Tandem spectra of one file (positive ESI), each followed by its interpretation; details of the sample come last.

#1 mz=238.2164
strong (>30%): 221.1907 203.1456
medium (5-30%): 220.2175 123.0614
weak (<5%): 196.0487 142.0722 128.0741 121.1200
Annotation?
Tentative composition C15H28NO+. Confidence 0.81. It comes off at 1295 s.
Annotated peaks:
221.1907 C15H25O+ (NH3 lost)

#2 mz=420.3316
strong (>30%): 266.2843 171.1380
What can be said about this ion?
Tentative composition C22H46NO6+. Confidence 0.65. It comes off at 1295 s.
Annotated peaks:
171.1380 C10H19O2+
266.2843 C18H36N+ (C4H10O6 lost)

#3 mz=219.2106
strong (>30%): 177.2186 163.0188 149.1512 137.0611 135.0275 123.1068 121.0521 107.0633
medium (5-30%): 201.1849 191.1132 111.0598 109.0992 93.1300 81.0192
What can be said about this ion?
Ion formula C16H27+; adduct and structure open. This scan alone may not settle the call. Much of the strong signal is not assigned to this ion. It comes off at 1298 s.

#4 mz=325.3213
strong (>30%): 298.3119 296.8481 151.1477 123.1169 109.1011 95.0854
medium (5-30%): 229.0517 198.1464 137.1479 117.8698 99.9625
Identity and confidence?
Tentative composition C20H41N2O+. Confidence 0.71. It comes off at 1311 s.
Annotated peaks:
95.0854 C7H11+
109.1011 C8H13+
123.1169 C9H15+
151.1477 C11H19+ (C9H22N2O lost)
Ranked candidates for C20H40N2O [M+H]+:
[(Z)-nonadec-9-enyl]urea, CCCCCCCCCC=CCCCCCCCCNC(N)=O (0.10)
something else (0.90)

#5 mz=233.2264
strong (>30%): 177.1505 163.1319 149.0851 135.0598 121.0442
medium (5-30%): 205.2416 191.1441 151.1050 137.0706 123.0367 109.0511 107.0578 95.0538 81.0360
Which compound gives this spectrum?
Ion formula C17H29+; adduct and structure open. This scan alone may not settle the call. Much of the strong signal is not assigned to this ion. It comes off at 1318 s.

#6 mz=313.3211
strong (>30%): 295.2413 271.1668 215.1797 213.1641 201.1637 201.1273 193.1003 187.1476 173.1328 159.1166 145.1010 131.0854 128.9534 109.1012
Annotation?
Tentative composition C19H41N2O+. The call may need more than this one scan. It comes off at 1327 s.

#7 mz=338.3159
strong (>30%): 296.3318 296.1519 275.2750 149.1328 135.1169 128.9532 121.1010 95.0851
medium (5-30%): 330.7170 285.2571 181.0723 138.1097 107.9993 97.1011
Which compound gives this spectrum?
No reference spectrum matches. Formula: undetermined. Fragments with one fitting formula: 149.1328 C11H17+, 135.1169 C10H15+, 121.1010 C9H13+, 97.1011 C7H13+, 95.0851 C7H11+. It comes off at 1328 s.

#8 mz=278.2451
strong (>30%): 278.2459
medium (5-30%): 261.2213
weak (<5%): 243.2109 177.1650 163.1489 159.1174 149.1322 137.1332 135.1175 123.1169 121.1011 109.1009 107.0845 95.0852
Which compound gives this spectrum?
Tentative composition C16H33NNaO+. This ion alone may not settle the call. It comes off at 1380 s.

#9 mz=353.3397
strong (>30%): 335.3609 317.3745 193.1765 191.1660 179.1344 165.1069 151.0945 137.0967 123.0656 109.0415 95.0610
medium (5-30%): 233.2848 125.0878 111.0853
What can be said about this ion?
Ion formula C23H45O2+; adduct and structure open. This scan alone may not settle the call. Much of the strong signal is not assigned to this ion. It comes off at 1414 s.

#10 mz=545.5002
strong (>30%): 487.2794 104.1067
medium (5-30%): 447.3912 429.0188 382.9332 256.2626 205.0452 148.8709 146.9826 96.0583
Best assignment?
Tentative composition C33H66N2NaO2+. This ion alone may not settle the call. Much of the strong signal is not assigned to this ion. It comes off at 1419 s.

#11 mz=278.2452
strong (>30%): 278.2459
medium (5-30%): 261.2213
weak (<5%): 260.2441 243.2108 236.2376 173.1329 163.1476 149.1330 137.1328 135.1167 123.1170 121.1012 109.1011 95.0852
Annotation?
Tentative composition C16H33NNaO+. This ion alone may not settle the call. It comes off at 1442 s.

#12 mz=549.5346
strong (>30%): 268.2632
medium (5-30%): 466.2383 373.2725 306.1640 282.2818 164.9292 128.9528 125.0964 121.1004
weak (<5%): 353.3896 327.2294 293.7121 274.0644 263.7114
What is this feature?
Tentative composition C35H69N2O2+. Confidence 0.64. It comes off at 1444 s.
Annotated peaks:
121.1004 C9H13+
125.0964 C8H13O+
268.2632 C17H34NO+
353.3896 C23H49N2+ (C12H20O2 lost)

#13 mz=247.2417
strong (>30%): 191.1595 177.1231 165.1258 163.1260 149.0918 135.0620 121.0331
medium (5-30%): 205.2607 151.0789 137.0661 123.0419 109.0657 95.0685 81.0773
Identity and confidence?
Ion formula C18H31+; adduct and structure open. This scan alone may not settle the call. Much of the strong signal is not assigned to this ion. It comes off at 1448 s.

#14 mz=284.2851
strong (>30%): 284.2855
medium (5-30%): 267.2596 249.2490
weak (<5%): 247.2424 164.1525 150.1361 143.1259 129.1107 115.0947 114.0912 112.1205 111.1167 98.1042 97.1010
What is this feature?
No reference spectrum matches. Formula: undetermined. Precursor loses NH3 to 267.2596, H2O + NH3 to 249.2490. It comes off at 1449 s.

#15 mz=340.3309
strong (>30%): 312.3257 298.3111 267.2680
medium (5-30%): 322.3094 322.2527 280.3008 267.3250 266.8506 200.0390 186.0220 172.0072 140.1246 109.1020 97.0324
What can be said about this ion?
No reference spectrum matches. Ranked ion formulas (unconfirmed): C20H42N3O+ (56% of fragment height). It comes off at 1482 s.

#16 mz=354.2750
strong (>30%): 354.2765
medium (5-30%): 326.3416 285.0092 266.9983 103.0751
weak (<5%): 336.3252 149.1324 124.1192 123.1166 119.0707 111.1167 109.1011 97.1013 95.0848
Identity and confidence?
Tentative composition C22H37NNaO+. This ion alone may not settle the call. It comes off at 1506 s.

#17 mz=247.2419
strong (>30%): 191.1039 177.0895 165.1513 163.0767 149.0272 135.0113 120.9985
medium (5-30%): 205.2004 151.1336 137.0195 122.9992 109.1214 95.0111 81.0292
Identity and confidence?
Ion formula C18H31+; adduct and structure open. This scan alone may not settle the call. Much of the strong signal is not assigned to this ion. It comes off at 1509 s.

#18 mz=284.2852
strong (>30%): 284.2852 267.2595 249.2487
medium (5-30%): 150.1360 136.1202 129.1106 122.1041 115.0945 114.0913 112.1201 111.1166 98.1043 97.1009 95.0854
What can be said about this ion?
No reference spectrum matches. Formula: undetermined. Precursor loses NH3 to 267.2595, H2O + NH3 to 249.2487. It comes off at 1509 s.

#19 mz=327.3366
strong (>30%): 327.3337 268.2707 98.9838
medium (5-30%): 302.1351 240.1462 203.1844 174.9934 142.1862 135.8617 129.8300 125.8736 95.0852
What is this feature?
Ion formula C20H43N2O+; adduct and structure open. This scan alone may not settle the call. It comes off at 1511 s.

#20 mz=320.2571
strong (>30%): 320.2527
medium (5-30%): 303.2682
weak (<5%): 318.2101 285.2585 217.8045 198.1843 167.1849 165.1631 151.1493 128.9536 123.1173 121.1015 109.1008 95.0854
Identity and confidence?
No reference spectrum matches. Formula: undetermined. Fragments with one fitting formula: 165.1631 C12H21+, 123.1173 C9H15+, 121.1015 C9H13+, 109.1008 C8H13+, 95.0854 C7H11+. It comes off at 1516 s.

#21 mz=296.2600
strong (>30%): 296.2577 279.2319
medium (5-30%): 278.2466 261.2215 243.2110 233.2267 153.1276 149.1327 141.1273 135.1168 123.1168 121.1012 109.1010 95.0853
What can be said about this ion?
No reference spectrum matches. Formula: undetermined. Fragments with one fitting formula: 153.1276 C10H17O+, 149.1327 C11H17+, 141.1273 C9H17O+, 135.1168 C10H15+, 123.1168 C9H15+, 121.1012 C9H13+, 109.1010 C8H13+, 95.0853 C7H11+. It comes off at 1517 s.

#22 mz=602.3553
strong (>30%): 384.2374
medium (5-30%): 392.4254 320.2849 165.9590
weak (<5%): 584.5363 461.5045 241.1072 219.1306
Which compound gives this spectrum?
[M+Na]+ of C34H49N3O5, probably Cn1c(=O)n(Cc2cc(C(C)(C)C)c(O)c(C(C)(C)C)c2)c(=O)n(Cc2cc(C(C)(C)C)c(O)c(C(C)(C)C)c2)c1=O. Class: Benzene and substituted derivatives. This scan alone may not settle the call. Confidence 0.73. It comes off at 1531 s.
Annotated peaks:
384.2374 C21H33N2NaO3+•
Ranked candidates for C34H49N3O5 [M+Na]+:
Cn1c(=O)n(Cc2cc(C(C)(C)C)c(O)c(C(C)(C)C)c2)c(=O)n(Cc2cc(C(C)(C)C)c(O)c(C(C)(C)C)c2)c1=O (0.73)
something else (0.27)

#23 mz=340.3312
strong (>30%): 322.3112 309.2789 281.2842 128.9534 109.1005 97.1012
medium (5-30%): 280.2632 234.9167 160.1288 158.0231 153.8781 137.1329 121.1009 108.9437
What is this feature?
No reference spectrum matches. Formula: undetermined. Fragments with one fitting formula: 137.1329 C10H17+, 121.1009 C9H13+, 109.1005 C8H13+, 97.1012 C7H13+. It comes off at 1542 s.

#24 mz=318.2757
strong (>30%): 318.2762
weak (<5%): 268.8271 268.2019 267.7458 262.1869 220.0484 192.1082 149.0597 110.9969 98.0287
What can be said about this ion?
Tentative composition C19H37NNaO+. This ion alone may not settle the call. It comes off at 1550 s.

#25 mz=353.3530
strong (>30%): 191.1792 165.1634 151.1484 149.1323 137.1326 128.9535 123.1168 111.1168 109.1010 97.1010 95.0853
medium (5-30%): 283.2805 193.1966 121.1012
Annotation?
Tentative composition C22H45N2O+. This scan alone may not settle the call. Confidence 0.69. It comes off at 1564 s.
Annotated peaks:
95.0853 C7H11+
97.1010 C7H13+
109.1010 C8H13+
111.1168 C8H15+
121.1012 C9H13+
123.1168 C9H15+
137.1326 C10H17+
149.1323 C11H17+
151.1484 C11H19+
165.1634 C12H21+ (C10H24N2O lost)
191.1792 C14H23+ (C8H22N2O lost)

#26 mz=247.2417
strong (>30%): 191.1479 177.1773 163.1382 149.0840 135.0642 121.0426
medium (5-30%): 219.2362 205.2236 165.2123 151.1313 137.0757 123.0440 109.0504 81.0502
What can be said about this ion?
Ion formula C18H31+; adduct and structure open. This scan alone may not settle the call. Much of the strong signal is not assigned to this ion. It comes off at 1572 s.

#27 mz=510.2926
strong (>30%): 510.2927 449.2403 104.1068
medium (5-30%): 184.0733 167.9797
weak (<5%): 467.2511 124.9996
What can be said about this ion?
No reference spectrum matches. Ranked ion formulas (unconfirmed): C27H41N3NaO5+ (100% of fragment height). Fragments with one fitting formula: 104.1068 C5H14NO+. Often a marker: 104.1068 (choline); isomers are possible. It comes off at 1579 s.

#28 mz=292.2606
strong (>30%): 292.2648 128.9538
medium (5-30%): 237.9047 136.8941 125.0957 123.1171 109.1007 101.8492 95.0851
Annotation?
Tentative composition C19H34NO+. It comes off at 1585 s.

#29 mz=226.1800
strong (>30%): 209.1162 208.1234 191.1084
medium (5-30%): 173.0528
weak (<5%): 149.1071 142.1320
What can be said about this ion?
Tentative composition C13H24NO2+. This ion alone may not settle the call. Much of the strong signal is not assigned to this ion. It comes off at 1591 s.

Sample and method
Organism or sample type: Homo sapiens
Instrument: LTQ Orbitrap Velos
Material: Calu-3 2B4 cells
Method: lipidomics, positive mode
Treatment: MERS-CoV delta35 mutant infection
Time: 12 hours
Title: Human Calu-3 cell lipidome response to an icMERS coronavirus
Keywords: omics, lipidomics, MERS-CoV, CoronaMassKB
